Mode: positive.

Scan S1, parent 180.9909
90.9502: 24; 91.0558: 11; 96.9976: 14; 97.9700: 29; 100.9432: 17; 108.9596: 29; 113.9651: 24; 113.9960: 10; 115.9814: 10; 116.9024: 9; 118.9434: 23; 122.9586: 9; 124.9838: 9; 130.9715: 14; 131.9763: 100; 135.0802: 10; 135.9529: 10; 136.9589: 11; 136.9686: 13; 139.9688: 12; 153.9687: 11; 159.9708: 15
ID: Reads as inorganic or metal-containing ion. A better scan would help confirm this. tR 113 s.

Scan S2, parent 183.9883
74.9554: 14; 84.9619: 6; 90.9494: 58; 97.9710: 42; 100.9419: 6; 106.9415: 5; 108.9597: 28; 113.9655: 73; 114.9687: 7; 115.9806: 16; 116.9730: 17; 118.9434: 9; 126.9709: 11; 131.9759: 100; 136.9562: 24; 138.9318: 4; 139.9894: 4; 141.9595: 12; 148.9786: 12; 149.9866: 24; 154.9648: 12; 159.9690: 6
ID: Reads as inorganic or metal-containing ion. tR 115 s.

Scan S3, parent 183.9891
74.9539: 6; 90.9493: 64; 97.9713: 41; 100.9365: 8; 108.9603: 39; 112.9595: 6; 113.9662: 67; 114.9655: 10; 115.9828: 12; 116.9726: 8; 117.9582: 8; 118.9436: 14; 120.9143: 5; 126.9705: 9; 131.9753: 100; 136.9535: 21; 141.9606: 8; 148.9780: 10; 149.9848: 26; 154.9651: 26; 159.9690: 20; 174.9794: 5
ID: Reads as inorganic or metal-containing ion. tR 116 s.

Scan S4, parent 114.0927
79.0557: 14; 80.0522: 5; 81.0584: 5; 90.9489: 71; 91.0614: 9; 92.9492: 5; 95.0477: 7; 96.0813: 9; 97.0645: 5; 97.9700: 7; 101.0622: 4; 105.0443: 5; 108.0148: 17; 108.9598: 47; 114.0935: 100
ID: Tentative composition C6H12NO+. A better scan would help confirm this. Some main peaks are unassigned, so the spectrum may be mixed. tR 119 s.

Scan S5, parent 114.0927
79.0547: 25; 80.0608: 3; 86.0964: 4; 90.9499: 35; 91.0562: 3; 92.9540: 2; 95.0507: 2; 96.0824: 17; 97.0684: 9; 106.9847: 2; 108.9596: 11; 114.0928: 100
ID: Tentative composition C6H12NO+. A better scan would help confirm this. tR 121 s.

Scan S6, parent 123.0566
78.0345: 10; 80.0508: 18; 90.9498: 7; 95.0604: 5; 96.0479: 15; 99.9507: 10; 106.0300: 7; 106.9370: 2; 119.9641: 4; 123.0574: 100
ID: [M+H]+ of C6H6N2O, probably Nicotinamide, NC(=O)c1cccnc1. Class: Pyridines and derivatives. A better scan would help confirm this. tR 121 s.
Ranked candidates for C6H6N2O [M+H]+: Nicotinamide, NC(=O)c1cccnc1 (0.84); other (0.16)
Peak assignments: 123.0574 precursor; 106.0300 C6H4NO+ loss of NH3; 95.0604 C5H7N2+ loss of CO; 80.0508 C5H6N+ loss of HNCO; 78.0345 C5H4N+ loss of CH3NO

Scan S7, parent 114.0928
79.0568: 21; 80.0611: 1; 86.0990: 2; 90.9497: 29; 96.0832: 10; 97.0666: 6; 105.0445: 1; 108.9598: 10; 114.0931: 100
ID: Tentative composition C6H12NO+. A better scan would help confirm this. tR 122 s.

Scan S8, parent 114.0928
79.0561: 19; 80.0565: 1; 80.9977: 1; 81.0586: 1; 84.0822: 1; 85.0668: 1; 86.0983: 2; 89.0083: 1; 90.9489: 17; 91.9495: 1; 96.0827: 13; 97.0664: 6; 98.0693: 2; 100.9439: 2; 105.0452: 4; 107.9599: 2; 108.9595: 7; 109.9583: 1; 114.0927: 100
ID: C6H12NO+; most likely C6H11NO as [M+H]+. No structure assigned. A better scan would help confirm this. tR 123 s.
Ranked candidates for C6H11NO [M+H]+: Caprolactam, OC1=NCCCCC1 (0.17); Cyclohexanone oxime, ON=C1CCCCC1 (0.04); 6-aminobicyclo[3.1.0]hexan-2-ol, NC1C2CCC(O)C12 (0.03); other (0.76)
Peak assignments: 114.0927 precursor; 97.0664 C6H9O+ loss of NH3; 96.0827 C6H10N+ loss of H2O; 86.0983 C5H12N+ loss of CO; 85.0668 C5H9O+ loss of CH3N; 84.0822 C5H10N+ loss of CH2O; 79.0561 C6H7+ loss of H2O + NH3

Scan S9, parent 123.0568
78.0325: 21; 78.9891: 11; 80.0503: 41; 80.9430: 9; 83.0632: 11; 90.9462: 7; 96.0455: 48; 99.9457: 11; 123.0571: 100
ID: [M+H]+ of C6H6N2O, probably Nicotinamide, NC(=O)c1cccnc1. Class: Pyridines and derivatives. A better scan would help confirm this. tR 123 s.
Ranked candidates for C6H6N2O [M+H]+: Nicotinamide, NC(=O)c1cccnc1 (0.83); other (0.17)
Peak assignments: 123.0571 precursor; 96.0455 C5H6NO+ loss of HCN; 80.0503 C5H6N+ loss of HNCO

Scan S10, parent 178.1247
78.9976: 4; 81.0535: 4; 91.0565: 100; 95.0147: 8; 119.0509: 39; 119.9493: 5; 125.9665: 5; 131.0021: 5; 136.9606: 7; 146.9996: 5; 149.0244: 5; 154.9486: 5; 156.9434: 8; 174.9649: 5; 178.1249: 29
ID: Composition C11H16NO+; not identified further. A better scan would help confirm this. tR 125 s.
Ranked candidates for C11H16NO [M]+: (2-formylphenyl)methyl-trimethylazanium, C[N+](C)(C)Cc1ccccc1C=O (0.34); (4-formylphenyl)methyl-trimethylazanium, C[N+](C)(C)Cc1ccc(C=O)cc1 (0.22); trimethyl-(2-oxo-1-phenylethyl)azanium, C[N+](C)(C)C(C=O)c1ccccc1 (0.05); trimethyl(phenacyl)azanium, C[N+](C)(C)CC(=O)c1ccccc1 (0.04); other (0.35)
Peak assignments: 178.1249 precursor; 119.0509 C8H7O+ loss of C3H9N; 91.0565 C7H7+ loss of C4H9NO

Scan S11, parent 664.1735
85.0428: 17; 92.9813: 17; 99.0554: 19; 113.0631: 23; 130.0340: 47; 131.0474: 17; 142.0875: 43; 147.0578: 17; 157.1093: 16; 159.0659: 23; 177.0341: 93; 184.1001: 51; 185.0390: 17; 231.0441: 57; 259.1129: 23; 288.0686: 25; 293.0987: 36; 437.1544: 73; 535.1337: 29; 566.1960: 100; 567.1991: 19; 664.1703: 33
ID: Mass differences fit H3PO4 to 566.1960, C5H7NO3 to 535.1337. No confident formula. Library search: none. tR 128 s.

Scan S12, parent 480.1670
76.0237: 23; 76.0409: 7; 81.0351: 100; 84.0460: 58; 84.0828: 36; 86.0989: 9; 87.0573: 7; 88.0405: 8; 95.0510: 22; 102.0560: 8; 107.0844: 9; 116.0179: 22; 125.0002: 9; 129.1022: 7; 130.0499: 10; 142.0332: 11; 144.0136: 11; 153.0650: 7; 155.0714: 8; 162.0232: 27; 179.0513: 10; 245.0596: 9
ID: C18H30N3O10S+; most likely C18H29N3O10S as [M+H]+. No structure assigned. tR 129 s.
Peak assignments: 162.0232 C5H8NO3S+; 155.0714 C8H11O3+; 142.0332 C6H8NOS+; 130.0499 C5H8NO3+; 129.1022 C6H13N2O+; 125.0002 C4HN2O3+; 116.0179 C4H6NOS+; 107.0844 C3H11N2O2+; 102.0560 C4H8NO2+; 95.0510 C6H7O+; 88.0405 C3H6NO2+; 87.0573 C3H7N2O+; 86.0989 C5H12N+; 84.0828 C5H10N+; 84.0460 C4H6NO+; 81.0351 C5H5O+; 76.0409 C2H6NO2+; 76.0237 C2H6NS+

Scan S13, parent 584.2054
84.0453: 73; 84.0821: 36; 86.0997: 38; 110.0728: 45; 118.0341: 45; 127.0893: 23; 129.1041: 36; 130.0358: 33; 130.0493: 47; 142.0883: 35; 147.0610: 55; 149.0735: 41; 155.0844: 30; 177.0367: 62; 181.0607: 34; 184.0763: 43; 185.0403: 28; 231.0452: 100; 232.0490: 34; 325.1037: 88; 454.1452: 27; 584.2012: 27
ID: By mass alone: 84.0821 C5H10N+. Commonly read as 84.0821 (lysine or pipecolate immonium), though other structures fit. No confident formula. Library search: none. tR 132 s.

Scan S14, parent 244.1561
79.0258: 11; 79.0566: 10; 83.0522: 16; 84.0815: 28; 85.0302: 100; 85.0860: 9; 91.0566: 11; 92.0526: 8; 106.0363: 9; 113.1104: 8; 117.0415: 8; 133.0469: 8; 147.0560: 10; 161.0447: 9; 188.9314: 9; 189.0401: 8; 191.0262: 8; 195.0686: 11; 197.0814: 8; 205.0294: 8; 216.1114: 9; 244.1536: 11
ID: Tentative composition C12H22NO4+. tR 132 s.
Peak assignments: 91.0566 C7H7+; 85.0302 C4H5O2+; 84.0815 C5H10N+; 79.0566 C6H7+

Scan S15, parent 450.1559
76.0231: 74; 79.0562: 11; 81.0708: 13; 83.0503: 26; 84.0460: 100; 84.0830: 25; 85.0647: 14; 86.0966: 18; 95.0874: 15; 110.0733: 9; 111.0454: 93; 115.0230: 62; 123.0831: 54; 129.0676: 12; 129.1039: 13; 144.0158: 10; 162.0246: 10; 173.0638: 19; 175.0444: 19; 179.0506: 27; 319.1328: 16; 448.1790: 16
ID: C17H28N3O9S+; most likely C17H27N3O9S as [M+H]+. No structure assigned. tR 133 s.
Peak assignments: 175.0444 C7H11O3S+; 173.0638 C8H13O2S+; 162.0246 C5H8NO3S+; 144.0158 CH6NO7+; 129.1039 C6H13N2O+; 129.0676 C5H9N2O2+; 123.0831 C8H11O+; 115.0230 C5H7OS+; 111.0454 C6H7O2+; 110.0733 C5H8N3+; 95.0874 C7H11+; 86.0966 C5H12N+; 85.0647 C5H9O+; 84.0830 C5H10N+; 84.0460 C4H6NO+; 83.0503 C5H7O+; 81.0708 C6H9+; 79.0562 C6H7+; 76.0231 C2H6NS+

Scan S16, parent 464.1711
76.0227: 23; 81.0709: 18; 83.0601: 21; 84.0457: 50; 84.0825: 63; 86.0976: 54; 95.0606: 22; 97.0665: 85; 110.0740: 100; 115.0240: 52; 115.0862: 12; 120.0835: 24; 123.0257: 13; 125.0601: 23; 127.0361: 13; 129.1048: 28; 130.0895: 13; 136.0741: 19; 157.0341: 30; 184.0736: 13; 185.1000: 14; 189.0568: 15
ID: C18H30N3O9S+; most likely C18H29N3O9S as [M+H]+. No structure assigned. tR 135 s.
Peak assignments: 189.0568 C11H9O3+; 184.0736 C7H10N3O3+; 136.0741 C3H10N3O3+; 129.1048 C6H13N2O+; 125.0601 C7H9O2+; 115.0862 C5H11N2O+; 115.0240 C5H7OS+; 97.0665 C6H9O+; 95.0606 C5H7N2+; 86.0976 C5H12N+; 84.0825 C5H10N+; 84.0457 C4H6NO+; 83.0601 C4H7N2+; 81.0709 C6H9+; 76.0227 C2H6NS+

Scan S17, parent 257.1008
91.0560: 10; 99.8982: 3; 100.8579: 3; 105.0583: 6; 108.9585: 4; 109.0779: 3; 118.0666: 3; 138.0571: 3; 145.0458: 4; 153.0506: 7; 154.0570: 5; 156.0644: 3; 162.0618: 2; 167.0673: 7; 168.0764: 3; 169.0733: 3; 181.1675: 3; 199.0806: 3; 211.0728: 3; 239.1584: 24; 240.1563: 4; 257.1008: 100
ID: Tentative composition C10H18NaO6+. Another ion of the same compound would help confirm this. tR 137 s.

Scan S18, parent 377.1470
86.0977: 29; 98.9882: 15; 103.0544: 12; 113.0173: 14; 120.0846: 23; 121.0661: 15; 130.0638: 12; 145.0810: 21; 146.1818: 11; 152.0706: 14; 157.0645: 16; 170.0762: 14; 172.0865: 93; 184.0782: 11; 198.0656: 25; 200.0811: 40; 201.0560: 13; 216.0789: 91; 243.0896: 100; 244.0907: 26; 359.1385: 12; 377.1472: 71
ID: [M+H]+ of C17H20N4O6, probably Riboflavin, Cc1cc2nc3c(=O)[nH]c(=O)nc-3n(CC(O)C(O)C(O)CO)c2cc1C. Class: Pteridines and derivatives. tR 137 s.
Ranked candidates for C17H20N4O6 [M+H]+: Riboflavin, Cc1cc2nc3c(=O)[nH]c(=O)nc-3n(CC(O)C(O)C(O)CO)c2cc1C (0.78); Cc1cc2nc3[nH]c(=O)n(CC(O)C(O)C(O)CO)c(=O)c3nc2cc1C (0.07); Cc1cc2nc(-c3nnco3)c(=O)n(CC(O)C(O)C(O)CO)c2cc1C (0.06); other (0.09)
Peak assignments: 377.1472 precursor; 359.1385 C17H19N4O5+ loss of H2O; 216.0789 C11H10N3O2+; 201.0560 C12H9O3+; 184.0782 C12H10NO+; 121.0661 C8H9O+; 103.0544 C8H7+; 86.0977 C5H12N+

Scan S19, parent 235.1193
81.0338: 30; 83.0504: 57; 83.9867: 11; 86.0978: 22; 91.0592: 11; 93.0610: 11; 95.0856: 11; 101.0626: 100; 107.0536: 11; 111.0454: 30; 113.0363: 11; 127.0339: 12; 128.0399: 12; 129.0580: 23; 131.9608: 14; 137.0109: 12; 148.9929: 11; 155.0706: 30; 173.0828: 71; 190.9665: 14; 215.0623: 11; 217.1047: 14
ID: Tentative composition C11H15N4O2+. tR 139 s.
Peak assignments: 173.0828 C9H9N4+ loss of C2H6O2; 137.0109 C4HN4O2+ loss of C7H14; 113.0363 C4H5N2O2+; 111.0454 C6H7O2+; 95.0856 C7H11+; 86.0978 C5H12N+; 83.0504 C5H7O+; 81.0338 C5H5O+

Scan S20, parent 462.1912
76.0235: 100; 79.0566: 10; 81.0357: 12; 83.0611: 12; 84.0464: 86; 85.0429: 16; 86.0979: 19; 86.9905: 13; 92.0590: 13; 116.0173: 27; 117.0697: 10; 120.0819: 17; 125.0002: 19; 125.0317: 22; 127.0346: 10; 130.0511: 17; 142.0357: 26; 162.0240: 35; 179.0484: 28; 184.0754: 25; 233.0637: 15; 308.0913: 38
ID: Tentative composition C19H32N3O8S+. Class: Carboxylic acids and derivatives. tR 139 s.
Peak assignments: 308.0913 C10H18N3O6S+; 162.0240 C5H8NO3S+; 142.0357 C2H8NO6+; 130.0511 C5H8NO3+; 125.0002 C4HN2O3+; 120.0819 C8H10N+; 117.0697 C9H9+; 116.0173 C4H6NOS+; 86.9905 C3H3OS+; 86.0979 C5H12N+; 84.0464 C4H6NO+; 83.0611 C4H7N2+; 81.0357 C5H5O+; 79.0566 C6H7+; 76.0235 C2H6NS+

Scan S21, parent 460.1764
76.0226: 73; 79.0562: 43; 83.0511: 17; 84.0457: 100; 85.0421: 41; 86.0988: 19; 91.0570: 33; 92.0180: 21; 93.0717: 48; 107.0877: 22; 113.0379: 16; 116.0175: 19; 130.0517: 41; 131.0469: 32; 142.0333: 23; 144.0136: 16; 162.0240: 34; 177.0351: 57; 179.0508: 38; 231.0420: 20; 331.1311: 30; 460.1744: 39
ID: Tentative composition C19H30N3O8S+. tR 142 s.
Ranked candidates for C19H29N3O8S [M+H]+: CCC=CC=CC(CC(=O)O)SCC(NC(=O)CCC(N)C(=O)O)C(=O)NCC(=O)O (in silico) (0.10); other (0.90)
Peak assignments: 460.1744 precursor; 331.1311 C17H19N2O5+; 231.0420 C11H7N2O4+; 162.0240 C5H8NO3S+; 142.0333 C6H8NOS+; 131.0469 C4H7N2O3+; 130.0517 C5H8NO3+; 116.0175 C4H6NOS+; 113.0379 C9H5+; 107.0877 C8H11+; 93.0717 C7H9+; 92.0180 C2H6NOS+; 91.0570 C4H11S+; 86.0988 C5H12N+; 85.0421 C3H5N2O+; 84.0457 C4H6NO+; 83.0511 C5H7O+; 79.0562 C6H7+; 76.0226 C2H6NS+

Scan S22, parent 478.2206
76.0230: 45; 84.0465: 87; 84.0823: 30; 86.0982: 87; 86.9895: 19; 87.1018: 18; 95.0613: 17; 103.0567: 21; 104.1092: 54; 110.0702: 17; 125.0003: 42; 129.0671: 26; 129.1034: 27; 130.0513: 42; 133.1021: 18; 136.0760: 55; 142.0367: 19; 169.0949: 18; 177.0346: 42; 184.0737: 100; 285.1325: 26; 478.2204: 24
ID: By mass alone: 104.1092 C5H14NO+, 86.0982 C5H12N+, 84.0823 C5H10N+, 84.0465 C4H6NO+. Commonly read as 104.1092 (choline), 84.0823 (lysine or pipecolate immonium), 84.0465 (glutamate or glutamine fragment), though other structures fit. No confident formula. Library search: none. tR 143 s.

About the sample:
Acquired on: maXis
Run type: pooled QC
Data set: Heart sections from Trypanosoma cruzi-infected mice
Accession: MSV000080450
